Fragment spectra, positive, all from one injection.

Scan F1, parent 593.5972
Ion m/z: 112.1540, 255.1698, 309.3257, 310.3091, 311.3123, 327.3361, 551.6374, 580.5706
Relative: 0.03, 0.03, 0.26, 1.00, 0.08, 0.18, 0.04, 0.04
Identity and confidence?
[M+H]+ of C38H76N2O2; probably CCCCCCCCCCCCCCCCCC(=O)NCCNC(=O)CCCCCCCCCCCCCCCCC or a near isomer. Likely class: Fatty Acyls. Confidence 0.75. RT = 10.1 min.
Chance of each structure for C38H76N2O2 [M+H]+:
CCCCCCCCCCCCCCCCCC(=O)NCCNC(=O)CCCCCCCCCCCCCCCCC, p=0.75
not listed, p=0.25

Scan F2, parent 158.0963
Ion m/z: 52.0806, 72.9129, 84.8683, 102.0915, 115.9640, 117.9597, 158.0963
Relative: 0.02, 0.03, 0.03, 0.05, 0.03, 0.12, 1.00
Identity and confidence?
Reads as inorganic or metal-containing ion. A better scan would help confirm this. Confidence 0.78. RT = 9.9 min

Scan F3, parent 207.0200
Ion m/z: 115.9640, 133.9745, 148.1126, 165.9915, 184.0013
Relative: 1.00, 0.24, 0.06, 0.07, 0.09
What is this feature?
Reads as inorganic or metal-containing ion. A better scan would help confirm this. Confidence 0.78. RT = 10.3 min

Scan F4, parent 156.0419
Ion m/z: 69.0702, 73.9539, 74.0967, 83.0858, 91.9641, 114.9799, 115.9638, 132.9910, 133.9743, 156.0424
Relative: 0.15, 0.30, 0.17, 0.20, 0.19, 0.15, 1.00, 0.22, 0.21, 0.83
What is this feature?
Reads as inorganic or metal-containing ion. Confidence 0.80. RT = 9.9 min

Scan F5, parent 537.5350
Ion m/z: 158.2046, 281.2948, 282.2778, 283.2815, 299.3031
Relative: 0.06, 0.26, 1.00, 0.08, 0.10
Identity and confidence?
Tentatively N-[2-(hexadecanoylamino)ethyl]hexadecanamide, CCCCCCCCCCCCCCCC(=O)NCCNC(=O)CCCCCCCCCCCCCCC or a related isomer (C34H68N2O2, [M+H]+). Likely class: Fatty Acyls. Confidence 0.68. RT = 9.9 min.
Chance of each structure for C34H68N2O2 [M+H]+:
N-[2-(hexadecanoylamino)ethyl]hexadecanamide, CCCCCCCCCCCCCCCC(=O)NCCNC(=O)CCCCCCCCCCCCCCC, p=0.68
not listed, p=0.32

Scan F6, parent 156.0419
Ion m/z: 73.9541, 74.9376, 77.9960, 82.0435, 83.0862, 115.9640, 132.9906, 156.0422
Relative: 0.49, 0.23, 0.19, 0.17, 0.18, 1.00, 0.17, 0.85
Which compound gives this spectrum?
Reads as inorganic or metal-containing ion. A better scan would help confirm this. Confidence 0.78. RT = 10.1 min

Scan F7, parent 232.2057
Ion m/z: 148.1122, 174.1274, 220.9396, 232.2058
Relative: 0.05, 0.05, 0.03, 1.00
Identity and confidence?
Likely formula C16H25N ([M+H]+, ion C16H26N+). Confidence 0.80. RT = 9.7 min

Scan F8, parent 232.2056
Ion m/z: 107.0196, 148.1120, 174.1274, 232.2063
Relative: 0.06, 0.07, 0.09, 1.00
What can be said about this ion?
Likely formula C16H25N ([M+H]+, ion C16H26N+). Confidence 0.83. RT = 10.2 min

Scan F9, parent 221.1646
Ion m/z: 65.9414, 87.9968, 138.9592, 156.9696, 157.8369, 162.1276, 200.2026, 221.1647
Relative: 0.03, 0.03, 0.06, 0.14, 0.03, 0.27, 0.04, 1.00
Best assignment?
The ion is C13H21N2O+. A better scan would help confirm this. RT = 9.5 min

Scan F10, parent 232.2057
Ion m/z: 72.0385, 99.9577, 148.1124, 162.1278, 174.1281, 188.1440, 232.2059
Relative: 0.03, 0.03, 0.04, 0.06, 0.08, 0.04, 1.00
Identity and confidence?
Likely formula C16H25N ([M+H]+, ion C16H26N+). Confidence 0.85. RT = 9.5 min

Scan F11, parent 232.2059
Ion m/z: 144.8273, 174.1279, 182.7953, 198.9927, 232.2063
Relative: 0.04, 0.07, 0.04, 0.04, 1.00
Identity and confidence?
Likely formula C16H25N ([M+H]+, ion C16H26N+). RT = 9.9 min

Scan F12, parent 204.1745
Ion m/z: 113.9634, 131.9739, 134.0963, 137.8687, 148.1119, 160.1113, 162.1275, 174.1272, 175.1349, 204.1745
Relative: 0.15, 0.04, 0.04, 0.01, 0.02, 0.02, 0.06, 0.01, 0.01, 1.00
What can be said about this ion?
Best ion formula, uncertain: C14H22N+. RT = 9.5 min

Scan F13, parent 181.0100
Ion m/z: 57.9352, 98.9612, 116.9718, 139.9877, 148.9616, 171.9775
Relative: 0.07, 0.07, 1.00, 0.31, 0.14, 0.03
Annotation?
Reads as inorganic or metal-containing ion. Confidence 0.80. RT = 9.6 min

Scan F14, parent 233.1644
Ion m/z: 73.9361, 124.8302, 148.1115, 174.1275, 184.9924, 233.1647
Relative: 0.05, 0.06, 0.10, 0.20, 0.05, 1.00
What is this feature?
Likely formula C14H20N2O ([M+H]+, ion C14H21N2O+). Confidence 0.90. RT = 9.9 min

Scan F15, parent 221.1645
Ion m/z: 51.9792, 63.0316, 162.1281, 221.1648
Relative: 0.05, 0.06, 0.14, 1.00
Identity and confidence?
Likely formula C13H20N2O ([M+H]+, ion C13H21N2O+). Confidence 0.84. RT = 9.8 min

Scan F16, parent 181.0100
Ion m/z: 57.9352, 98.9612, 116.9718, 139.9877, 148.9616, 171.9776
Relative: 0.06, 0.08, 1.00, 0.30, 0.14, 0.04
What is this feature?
Reads as inorganic or metal-containing ion. Confidence 0.80. RT = 9.8 min

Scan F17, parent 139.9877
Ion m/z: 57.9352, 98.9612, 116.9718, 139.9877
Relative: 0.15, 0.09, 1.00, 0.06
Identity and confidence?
Reads as inorganic or metal-containing ion. Confidence 0.80. RT = 9.6 min

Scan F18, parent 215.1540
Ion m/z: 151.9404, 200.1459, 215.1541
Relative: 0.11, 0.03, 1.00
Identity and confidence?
Reads as inorganic or metal-containing ion. A better scan would help confirm this. Confidence 0.78. RT = 9.9 min

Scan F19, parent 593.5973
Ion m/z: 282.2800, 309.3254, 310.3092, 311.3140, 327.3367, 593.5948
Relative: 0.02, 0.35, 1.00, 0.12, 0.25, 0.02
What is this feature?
[M+H]+ of C38H76N2O2; probably CCCCCCCCCCCCCCCCCC(=O)NCCNC(=O)CCCCCCCCCCCCCCCCC or a near isomer. Likely class: Fatty Acyls. Confidence 0.75. RT = 10.0 min.
Chance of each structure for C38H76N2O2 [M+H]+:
CCCCCCCCCCCCCCCCCC(=O)NCCNC(=O)CCCCCCCCCCCCCCCCC, p=0.75
not listed, p=0.25

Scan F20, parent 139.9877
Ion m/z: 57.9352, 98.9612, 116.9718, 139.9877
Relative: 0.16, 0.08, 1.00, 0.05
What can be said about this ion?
Reads as inorganic or metal-containing ion. Confidence 0.80. RT = 9.8 min

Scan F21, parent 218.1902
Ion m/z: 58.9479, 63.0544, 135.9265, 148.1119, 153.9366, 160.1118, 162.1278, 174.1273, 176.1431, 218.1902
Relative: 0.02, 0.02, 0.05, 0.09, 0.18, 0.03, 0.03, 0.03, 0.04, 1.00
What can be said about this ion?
Best ion formula, uncertain: C15H24N+. RT = 9.6 min

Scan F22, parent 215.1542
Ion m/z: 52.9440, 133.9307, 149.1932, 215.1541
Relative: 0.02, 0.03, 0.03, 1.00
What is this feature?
Best ion formula, uncertain: C14H19N2+. This ion alone may not settle the call. RT = 10.3 min

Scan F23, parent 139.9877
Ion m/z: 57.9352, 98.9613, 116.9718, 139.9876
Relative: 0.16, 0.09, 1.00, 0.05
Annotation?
Reads as inorganic or metal-containing ion. Confidence 0.80. RT = 10.2 min

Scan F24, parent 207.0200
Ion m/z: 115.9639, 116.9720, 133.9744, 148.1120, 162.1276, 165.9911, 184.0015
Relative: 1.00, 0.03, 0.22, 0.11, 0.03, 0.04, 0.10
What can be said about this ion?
Reads as inorganic or metal-containing ion. A better scan would help confirm this. Confidence 0.78. RT = 9.6 min

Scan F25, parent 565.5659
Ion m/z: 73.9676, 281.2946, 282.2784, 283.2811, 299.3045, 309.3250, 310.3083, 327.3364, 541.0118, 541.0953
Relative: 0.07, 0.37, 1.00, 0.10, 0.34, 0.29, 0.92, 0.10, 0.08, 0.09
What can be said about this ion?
[M+H]+ of C36H72N2O2; probably N-[2-(hexadecanoylamino)ethyl]octadecanamide, CCCCCCCCCCCCCCCCCC(=O)NCCNC(=O)CCCCCCCCCCCCCCC or a near isomer. Likely class: Fatty Acyls. Confidence 0.73. RT = 9.9 min.
Chance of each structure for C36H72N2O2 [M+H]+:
N-[2-(hexadecanoylamino)ethyl]octadecanamide, CCCCCCCCCCCCCCCCCC(=O)NCCNC(=O)CCCCCCCCCCCCCCC, p=0.73
not listed, p=0.27

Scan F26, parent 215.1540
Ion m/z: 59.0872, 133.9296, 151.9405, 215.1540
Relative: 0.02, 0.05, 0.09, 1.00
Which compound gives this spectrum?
Reads as inorganic or metal-containing ion. A better scan would help confirm this. Confidence 0.78. RT = 9.7 min

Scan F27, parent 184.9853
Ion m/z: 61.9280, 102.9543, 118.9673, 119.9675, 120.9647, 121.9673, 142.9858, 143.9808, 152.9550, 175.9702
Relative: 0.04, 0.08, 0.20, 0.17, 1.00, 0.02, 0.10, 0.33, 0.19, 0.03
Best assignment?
Reads as inorganic or metal-containing ion. Confidence 0.80. RT = 9.6 min

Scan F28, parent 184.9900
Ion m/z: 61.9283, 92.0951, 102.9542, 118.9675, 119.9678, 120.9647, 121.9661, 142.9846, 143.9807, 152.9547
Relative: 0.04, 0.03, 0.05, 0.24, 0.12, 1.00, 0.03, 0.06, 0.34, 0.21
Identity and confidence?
Reads as inorganic or metal-containing ion. Confidence 0.80. RT = 9.9 min

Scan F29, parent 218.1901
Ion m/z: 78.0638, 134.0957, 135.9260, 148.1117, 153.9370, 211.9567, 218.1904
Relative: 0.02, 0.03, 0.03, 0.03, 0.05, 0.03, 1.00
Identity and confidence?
Best ion formula, uncertain: C15H24N+. RT = 9.8 min

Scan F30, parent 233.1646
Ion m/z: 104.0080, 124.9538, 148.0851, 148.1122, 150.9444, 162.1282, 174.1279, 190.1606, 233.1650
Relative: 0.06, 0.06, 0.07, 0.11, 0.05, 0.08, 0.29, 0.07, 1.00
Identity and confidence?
The ion is C14H21N2O+. A better scan would help confirm this. Confidence 0.97. RT = 9.5 min

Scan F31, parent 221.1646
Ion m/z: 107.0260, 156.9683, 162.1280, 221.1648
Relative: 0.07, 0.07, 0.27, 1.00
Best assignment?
Likely formula C13H20N2O ([M+H]+, ion C13H21N2O+). Confidence 0.83. RT = 10.0 min.
Chance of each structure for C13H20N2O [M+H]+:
3-(4-butylanilino)propanamide, CCCCc1ccc(NCCC(N)=O)cc1, p=0.07
3-(3-phenylpropylamino)butanamide, CC(CC(N)=O)NCCCc1ccccc1, p=0.04
not listed, p=0.89

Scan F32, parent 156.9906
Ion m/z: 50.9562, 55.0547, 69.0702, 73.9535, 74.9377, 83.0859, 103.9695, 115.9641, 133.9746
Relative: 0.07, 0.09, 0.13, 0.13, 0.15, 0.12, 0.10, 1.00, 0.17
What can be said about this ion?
Reads as inorganic or metal-containing ion. Confidence 0.80. RT = 10.0 min

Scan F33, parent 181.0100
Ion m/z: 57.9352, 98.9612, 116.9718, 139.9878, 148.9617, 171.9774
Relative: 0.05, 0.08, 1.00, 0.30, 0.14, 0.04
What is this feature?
Reads as inorganic or metal-containing ion. Confidence 0.80. RT = 10.1 min

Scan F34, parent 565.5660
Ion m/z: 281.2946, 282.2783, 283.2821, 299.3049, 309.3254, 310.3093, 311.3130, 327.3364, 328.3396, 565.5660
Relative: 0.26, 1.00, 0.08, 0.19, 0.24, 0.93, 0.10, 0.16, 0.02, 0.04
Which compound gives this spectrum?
[M+H]+ of C36H72N2O2; probably N-[2-(hexadecanoylamino)ethyl]octadecanamide, CCCCCCCCCCCCCCCCCC(=O)NCCNC(=O)CCCCCCCCCCCCCCC or a near isomer. Likely class: Fatty Acyls. Confidence 0.73. RT = 10.1 min.
Chance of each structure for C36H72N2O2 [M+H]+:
N-[2-(hexadecanoylamino)ethyl]octadecanamide, CCCCCCCCCCCCCCCCCC(=O)NCCNC(=O)CCCCCCCCCCCCCCC, p=0.73
not listed, p=0.27

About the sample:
Species: Rattus norvegicus
Acquired on: Q Exactive
Study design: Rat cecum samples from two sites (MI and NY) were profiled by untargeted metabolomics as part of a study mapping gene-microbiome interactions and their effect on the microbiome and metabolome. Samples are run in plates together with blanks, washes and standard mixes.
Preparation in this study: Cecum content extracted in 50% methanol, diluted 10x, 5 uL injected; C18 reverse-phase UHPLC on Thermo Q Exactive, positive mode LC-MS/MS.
This injection: material: cecum; extract: 50% MeOH; method: C18 reverse phase, positive mode, Q Exactive; setting: site MI
Project: CMI - SEED - Cecum Metabolomics
Accession: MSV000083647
